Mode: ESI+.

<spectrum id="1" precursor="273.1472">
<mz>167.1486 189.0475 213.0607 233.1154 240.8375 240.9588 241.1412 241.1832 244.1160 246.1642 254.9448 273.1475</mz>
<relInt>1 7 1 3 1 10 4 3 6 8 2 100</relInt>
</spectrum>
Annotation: Best ion formula, uncertain: C15H22NaO3+. Another ion of the same compound would help confirm this. It comes off at 818 s.

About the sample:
Species: Mus musculus
MS platform: 6545 Q-TOF LC/MS
Study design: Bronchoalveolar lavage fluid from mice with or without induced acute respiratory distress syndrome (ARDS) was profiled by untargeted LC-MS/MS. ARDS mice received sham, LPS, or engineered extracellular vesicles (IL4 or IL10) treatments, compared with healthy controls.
Extract: chloroform-methanol-water (1:3:1)
Health: ARDS
Latitude and longitude as deposited: 40.00 N, 83.02 W
Treatment: ARDS, engineered EVs (IL4)
Material: bronchoalveolar lavage fluid
Data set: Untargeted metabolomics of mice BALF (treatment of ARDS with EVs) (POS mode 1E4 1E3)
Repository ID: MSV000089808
